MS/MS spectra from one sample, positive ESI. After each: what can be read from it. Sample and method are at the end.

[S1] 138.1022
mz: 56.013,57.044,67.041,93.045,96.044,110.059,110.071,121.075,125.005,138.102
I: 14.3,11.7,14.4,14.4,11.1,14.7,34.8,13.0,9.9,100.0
C7H12N3+; most likely C7H11N3 as [M+H]+. No structure assigned. (p = 0.72). RT = 217 s Energy setting: 35.
Peaks: m/z 57.044 C2H5N2+ (loss of C5H7N) | m/z 93.045 C5H5N2+ (loss of C2H7N) | m/z 110.071 C5H8N3+ (loss of C2H4) | m/z 121.075 C7H9N2+ (loss of NH3) | m/z 138.102 precursor

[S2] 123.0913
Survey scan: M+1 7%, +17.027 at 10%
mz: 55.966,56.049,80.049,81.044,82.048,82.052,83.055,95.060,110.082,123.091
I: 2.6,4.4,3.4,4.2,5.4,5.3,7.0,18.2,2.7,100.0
C7H11N2+; most likely C7H10N2 as [M+H]+. No structure assigned. (p = 0.78). RT = 218 s Energy setting: 35.
Peaks: m/z 56.049 C3H6N+ (loss of C4H5N) | m/z 80.049 C5H6N+ (loss of C2H5N) | m/z 81.044 C4H5N2+ (loss of C3H6) | m/z 95.060 C5H7N2+ (loss of C2H4) | m/z 123.091 precursor

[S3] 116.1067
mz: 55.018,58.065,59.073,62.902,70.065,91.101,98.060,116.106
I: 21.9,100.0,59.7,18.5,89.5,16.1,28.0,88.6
Likely Acetonyltrimethylammonium, CC(=O)C[N+](C)(C)C (C6H14NO, [M]+). (p = 0.71) The spectrum may be mixed. RT = 218 s Energy setting: 35.
Peaks: m/z 55.018 C3H3O+ (loss of C3H11N) | m/z 58.065 C3H8N+ dimethyliminium | m/z 70.065 C4H8N+ (loss of C2H6O) | m/z 116.106 precursor
Possible structures for C6H14NO [M]+ (probability): Acetonyltrimethylammonium, CC(=O)C[N+](C)(C)C 0.71 | other 0.29

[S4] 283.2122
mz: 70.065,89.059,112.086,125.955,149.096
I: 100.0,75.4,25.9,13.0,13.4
Ranked ion formulas (unconfirmed): C14H27N4O2+ 0.52. If C14H27N4O2+: peaks explained: 149.096 C10H13O+, 112.086 C5H10N3+, 70.065 C4H8N+. The spectrum may be mixed. RT = 218 s Energy setting: 35.

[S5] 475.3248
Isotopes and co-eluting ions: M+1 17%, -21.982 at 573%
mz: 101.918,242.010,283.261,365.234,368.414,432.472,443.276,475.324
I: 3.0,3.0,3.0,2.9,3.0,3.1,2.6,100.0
The ion is C24H44N4NaO4+. This ion alone may not settle the call. RT = 218 s Energy setting: 35.

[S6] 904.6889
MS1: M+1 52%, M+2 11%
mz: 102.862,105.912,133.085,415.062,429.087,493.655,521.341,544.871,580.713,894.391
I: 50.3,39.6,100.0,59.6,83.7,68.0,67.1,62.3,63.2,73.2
Tentative composition C46H98NO15+. This scan alone may not settle the call. RT = 219 s Energy setting: 35.

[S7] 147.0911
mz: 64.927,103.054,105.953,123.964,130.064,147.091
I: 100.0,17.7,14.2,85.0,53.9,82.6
Tentative composition C9H11N2+. Much of the strong signal is not assigned to this ion. The spectrum may be mixed. RT = 219 s Energy setting: 35.

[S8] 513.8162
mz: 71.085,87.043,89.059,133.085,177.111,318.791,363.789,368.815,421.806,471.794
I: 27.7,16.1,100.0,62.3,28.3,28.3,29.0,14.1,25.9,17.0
Reads as inorganic or metal-containing ion. (p = 0.80) The spectrum may be mixed. RT = 219 s Energy setting: 35.

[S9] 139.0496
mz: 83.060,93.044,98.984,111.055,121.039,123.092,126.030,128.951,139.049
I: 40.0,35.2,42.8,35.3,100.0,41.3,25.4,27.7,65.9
C6H7N2O2+; most likely C6H6N2O2 as [M+H]+. No structure assigned. (p = 0.82) The spectrum may be mixed. RT = 220 s Energy setting: 35.
Peaks: m/z 83.060 C4H7N2+ (loss of C2O2) | m/z 93.044 C5H5N2+ (loss of CH2O2) | m/z 111.055 C5H7N2O+ (loss of CO) | m/z 121.039 C6H5N2O+ (loss of H2O) | m/z 139.049 precursor
Possible structures for C6H6N2O2 [M+H]+ (probability): Urocanic acid, O=C(O)C=Cc1cnc[nH]1 0.34 | 2-aminonicotinic acid, Nc1ncccc1C(=O)O 0.12 | other 0.54

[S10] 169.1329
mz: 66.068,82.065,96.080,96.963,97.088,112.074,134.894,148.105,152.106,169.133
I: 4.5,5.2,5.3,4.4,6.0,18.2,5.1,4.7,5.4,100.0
Tentative composition C9H17N2O+. The spectrum may be mixed. RT = 220 s Energy setting: 35.

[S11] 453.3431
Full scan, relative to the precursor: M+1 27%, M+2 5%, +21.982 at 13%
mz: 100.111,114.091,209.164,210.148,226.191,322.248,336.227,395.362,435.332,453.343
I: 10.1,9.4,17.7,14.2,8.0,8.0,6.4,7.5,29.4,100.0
The ion is C24H45N4O4+. Class: Lactams. (p = 0.99). RT = 221 s Energy setting: 35.
Peaks: m/z 100.111 C6H14N+ | m/z 114.091 C6H12NO+ | m/z 209.164 C12H21N2O+ | m/z 210.148 C12H20NO2+ | m/z 226.191 C12H24N3O+ | m/z 322.248 C18H32N3O2+ | m/z 336.227 C18H30N3O3+ | m/z 453.343 precursor

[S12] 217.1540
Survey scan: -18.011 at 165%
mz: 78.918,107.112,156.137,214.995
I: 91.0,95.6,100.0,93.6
Tentative composition C10H21N2O3+. RT = 223 s Energy setting: 35.

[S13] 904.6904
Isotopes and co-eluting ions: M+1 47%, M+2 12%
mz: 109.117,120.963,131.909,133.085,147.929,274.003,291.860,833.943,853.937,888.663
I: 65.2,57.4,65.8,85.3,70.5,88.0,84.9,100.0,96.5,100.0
Tentative composition C46H98NO15+. This scan alone may not settle the call. Much of the strong signal is not assigned to this ion. RT = 223 s Energy setting: 35.

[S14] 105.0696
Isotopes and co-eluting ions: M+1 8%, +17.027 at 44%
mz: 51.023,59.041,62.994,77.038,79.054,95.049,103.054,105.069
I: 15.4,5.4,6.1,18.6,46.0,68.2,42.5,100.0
The ion is C8H9+. RT = 224 s Energy setting: 35.

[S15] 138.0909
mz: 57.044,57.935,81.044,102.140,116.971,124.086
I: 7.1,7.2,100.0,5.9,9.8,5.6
The ion is C8H12NO+. This scan alone may not settle the call. Much of the strong signal is not assigned to this ion. The spectrum may be mixed. RT = 224 s Energy setting: 35.

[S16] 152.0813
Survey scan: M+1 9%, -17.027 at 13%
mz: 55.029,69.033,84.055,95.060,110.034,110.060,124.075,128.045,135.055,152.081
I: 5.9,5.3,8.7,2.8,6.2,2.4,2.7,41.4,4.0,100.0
C7H10N3O+; most likely C7H9N3O as [M+H]+. No structure assigned. RT = 224 s Energy setting: 35.

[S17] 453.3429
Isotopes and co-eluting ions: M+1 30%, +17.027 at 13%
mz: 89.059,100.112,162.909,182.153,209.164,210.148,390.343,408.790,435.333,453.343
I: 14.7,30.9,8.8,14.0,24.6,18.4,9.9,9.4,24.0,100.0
The ion is C24H45N4O4+. Class: Lactams. This scan alone may not settle the call. (p = 0.97). RT = 225 s Energy setting: 35.
Peaks: m/z 100.112 C6H14N+ | m/z 182.153 C11H20NO+ | m/z 209.164 C12H21N2O+ | m/z 210.148 C12H20NO2+ | m/z 453.343 precursor

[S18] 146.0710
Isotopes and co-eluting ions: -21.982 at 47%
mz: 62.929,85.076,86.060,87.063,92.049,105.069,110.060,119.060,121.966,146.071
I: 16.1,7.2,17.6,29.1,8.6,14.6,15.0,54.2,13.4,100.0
Tentative composition C8H8N3+. RT = 226 s Energy setting: 35.

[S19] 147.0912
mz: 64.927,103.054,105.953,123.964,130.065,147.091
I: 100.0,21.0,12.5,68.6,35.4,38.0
Tentative composition C9H11N2+. Much of the strong signal is not assigned to this ion. The spectrum may be mixed. RT = 226 s Energy setting: 35.

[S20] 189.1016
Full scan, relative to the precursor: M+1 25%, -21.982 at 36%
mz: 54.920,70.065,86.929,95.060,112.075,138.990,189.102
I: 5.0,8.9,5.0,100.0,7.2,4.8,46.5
C11H13N2O+; most likely C11H12N2O as [M+H]+. No structure assigned. (p = 0.88). RT = 227 s Energy setting: 35.
Peaks: m/z 70.065 C4H8N+ | m/z 95.060 C5H7N2+ (loss of C6H6O) | m/z 112.075 C6H10NO+ (loss of C5H3N) | m/z 189.102 precursor

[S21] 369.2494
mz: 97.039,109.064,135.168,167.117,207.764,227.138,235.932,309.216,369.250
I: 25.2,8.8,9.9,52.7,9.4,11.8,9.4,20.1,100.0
Ranked ion formulas (unconfirmed): C18H33N4O4+ 0.09. RT = 229 s Energy setting: 35.

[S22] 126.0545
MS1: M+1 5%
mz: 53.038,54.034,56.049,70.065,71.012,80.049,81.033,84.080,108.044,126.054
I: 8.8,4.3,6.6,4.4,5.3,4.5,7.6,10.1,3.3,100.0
C6H8NO2+; most likely C6H7NO2 as [M+H]+. No structure assigned. (p = 0.96). RT = 229 s Energy setting: 35.
Peaks: m/z 53.038 C4H5+ (loss of C2H3NO2) | m/z 54.034 C3H4N+ (loss of C3H4O2) | m/z 56.049 C3H6N+ (loss of C3H2O2) | m/z 70.065 C4H8N+ (loss of C2O2) | m/z 71.012 C3H3O2+ (loss of C3H5N) | m/z 80.049 C5H6N+ (loss of CH2O2) | m/z 81.033 C5H5O+ (loss of CH3NO) | m/z 108.044 C6H6NO+ (loss of H2O) | m/z 126.054 precursor
Possible structures for C6H7NO2 [M+H]+ (probability): 2-methyl-4H-1,4-oxazepin-5-one, CC1=CNC(=O)C=CO1 0.06 | Cc1occc(=O)c1N (in silico) 0.04 | Cc1c(N)occc1=O (in silico) 0.03 | other 0.87

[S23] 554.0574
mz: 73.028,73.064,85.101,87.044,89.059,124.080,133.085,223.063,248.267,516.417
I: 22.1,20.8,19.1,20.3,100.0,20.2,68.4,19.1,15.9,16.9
No annotation. The spectrum may be mixed. RT = 230 s Energy setting: 35.

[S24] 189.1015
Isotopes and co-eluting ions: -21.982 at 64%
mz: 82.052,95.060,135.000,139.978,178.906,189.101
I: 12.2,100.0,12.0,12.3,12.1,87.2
C11H13N2O+; most likely C11H12N2O as [M+H]+. No structure assigned. (p = 0.83). RT = 230 s Energy setting: 35.
Peaks: m/z 95.060 C5H7N2+ (loss of C6H6O) | m/z 189.101 precursor

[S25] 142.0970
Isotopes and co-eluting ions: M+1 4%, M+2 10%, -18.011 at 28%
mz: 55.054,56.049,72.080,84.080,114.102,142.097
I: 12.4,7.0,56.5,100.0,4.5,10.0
C6H12N3O+; most likely C6H11N3O as [M+H]+. No structure assigned. (p = 0.88). RT = 230 s Energy setting: 35.
Peaks: m/z 55.054 C4H7+ (loss of C2H5N3O) | m/z 56.049 C3H6N+ (loss of C3H6N2O) | m/z 72.080 C4H10N+ (loss of C2H2N2O) | m/z 84.080 C5H10N+ (loss of CH2N2O) | m/z 114.102 C5H12N3+ (loss of CO) | m/z 142.097 precursor
Possible structures for C6H11N3O [M+H]+ (probability): 2-amino-4-propan-2-yl-1,4-dihydroimidazol-5-one, CC(C)C1N=C(N)NC1=O 0.04 | 2-amino-4-propyl-1,4-dihydroimidazol-5-one, CCCC1N=C(N)NC1=O 0.03 | 4-amino-5-ethyl-5-methyl-1H-imidazol-2-one, CCC1(C)NC(=O)N=C1N 0.03 | 2-amino-4-ethyl-4-methyl-1H-imidazol-5-one, CCC1(C)N=C(N)NC1=O 0.03 | other 0.87

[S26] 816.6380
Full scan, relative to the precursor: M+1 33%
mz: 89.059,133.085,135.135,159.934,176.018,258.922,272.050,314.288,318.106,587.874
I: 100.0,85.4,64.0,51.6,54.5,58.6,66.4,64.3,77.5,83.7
Tentative composition C42H90NO13+. Much of the strong signal is not assigned to this ion. RT = 231 s Energy setting: 35.

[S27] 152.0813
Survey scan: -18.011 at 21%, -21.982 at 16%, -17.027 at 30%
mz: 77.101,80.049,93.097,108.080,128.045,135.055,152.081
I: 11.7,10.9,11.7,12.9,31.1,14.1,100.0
C7H10N3O+; most likely C7H9N3O as [M+H]+. No structure assigned. RT = 231 s Energy setting: 35.

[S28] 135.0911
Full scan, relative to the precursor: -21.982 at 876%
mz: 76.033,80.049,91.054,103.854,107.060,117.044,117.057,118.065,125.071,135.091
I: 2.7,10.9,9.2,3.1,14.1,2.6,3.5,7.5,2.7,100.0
C8H11N2+; most likely C8H10N2 as [M+H]+. No structure assigned. (p = 0.74). RT = 232 s Energy setting: 35.
Peaks: m/z 80.049 C5H6N+ (loss of C3H5N) | m/z 91.054 C7H7+ (loss of CH4N2) | m/z 107.060 C6H7N2+ (loss of C2H4) | m/z 117.057 C8H7N+• | m/z 118.065 C8H8N+ (loss of NH3) | m/z 135.091 precursor

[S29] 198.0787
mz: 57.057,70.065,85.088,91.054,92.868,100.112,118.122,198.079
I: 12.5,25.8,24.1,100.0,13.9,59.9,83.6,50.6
Tentative composition C6H16NO4S+. This scan alone may not settle the call. (p = 0.82). RT = 232 s Energy setting: 35.
Peaks: m/z 70.065 C4H8N+ | m/z 100.112 C6H14N+ (loss of H2O4S) | m/z 118.122 C6H16NO+ (loss of SO3) | m/z 198.079 precursor
Possible structures for C6H16NO4S [M]+ (probability): CC(C[N+](C)(C)C)OS(=O)(=O)O (in silico) 0.15 | other 0.85

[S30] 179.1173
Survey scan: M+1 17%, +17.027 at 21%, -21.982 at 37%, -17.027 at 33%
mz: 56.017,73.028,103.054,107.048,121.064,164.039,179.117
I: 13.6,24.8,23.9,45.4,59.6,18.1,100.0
Tentative composition C10H15N2O+. (p = 0.81). RT = 233 s Energy setting: 35.
Peaks: m/z 103.054 C8H7+ (loss of C2H8N2O) | m/z 107.048 C7H7O+ (loss of C3H8N2) | m/z 121.064 C8H9O+ (loss of C2H6N2) | m/z 179.117 precursor

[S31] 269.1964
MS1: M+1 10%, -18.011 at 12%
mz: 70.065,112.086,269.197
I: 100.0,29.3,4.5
Tentative composition C13H25N4O2+. This scan alone may not settle the call. (p = 0.69). RT = 233 s Energy setting: 35.
Peaks: m/z 70.065 C4H8N+ | m/z 112.086 C5H10N3+ | m/z 269.197 precursor

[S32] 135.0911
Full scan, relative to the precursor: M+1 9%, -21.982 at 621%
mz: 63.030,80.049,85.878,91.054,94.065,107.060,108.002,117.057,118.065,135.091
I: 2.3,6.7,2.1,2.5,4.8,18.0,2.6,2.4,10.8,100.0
C8H11N2+; most likely C8H10N2 as [M+H]+. No structure assigned. (p = 0.76). RT = 235 s Energy setting: 35.
Peaks: m/z 80.049 C5H6N+ (loss of C3H5N) | m/z 91.054 C7H7+ (loss of CH4N2) | m/z 94.065 C6H8N+ (loss of C2H3N) | m/z 107.060 C6H7N2+ (loss of C2H4) | m/z 117.057 C8H7N+• | m/z 118.065 C8H8N+ (loss of NH3) | m/z 135.091 precursor

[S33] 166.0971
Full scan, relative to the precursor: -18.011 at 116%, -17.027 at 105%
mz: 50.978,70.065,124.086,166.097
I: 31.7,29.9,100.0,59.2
C8H12N3O+; most likely C8H11N3O as [M+H]+. No structure assigned. (p = 0.89). RT = 236 s Energy setting: 35.
Peaks: m/z 70.065 C4H8N+ (loss of C4H4N2O) | m/z 124.086 C6H10N3+ (loss of C2H2O) | m/z 166.097 precursor

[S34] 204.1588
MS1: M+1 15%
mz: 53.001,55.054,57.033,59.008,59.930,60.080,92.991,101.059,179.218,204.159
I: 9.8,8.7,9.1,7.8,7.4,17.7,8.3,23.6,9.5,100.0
Tentative composition C10H22NO3+. (p = 0.73). RT = 236 s Energy setting: 35.
Peaks: m/z 55.054 C4H7+ | m/z 57.033 C3H5O+ | m/z 60.080 C3H10N+ | m/z 101.059 C5H9O2+ | m/z 204.159 precursor

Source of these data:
Species: Homo sapiens
Acquired on: Obitrap ID-X Tribrid
Study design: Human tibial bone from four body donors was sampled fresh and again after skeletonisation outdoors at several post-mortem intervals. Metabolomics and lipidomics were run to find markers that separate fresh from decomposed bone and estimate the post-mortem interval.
Material: tibial bone
Time: 219 days post-mortem
Clinical group: deceased body donor
Method: HILIC, positive ESI, metabolomics
Decomposition stage: Skeletonised
Data set: The “ForensOMICS” approach to forensic post-mortem interval estimation: combining metabolomics, lipidomics and proteomics for the analysis human skeletal remains
Accession: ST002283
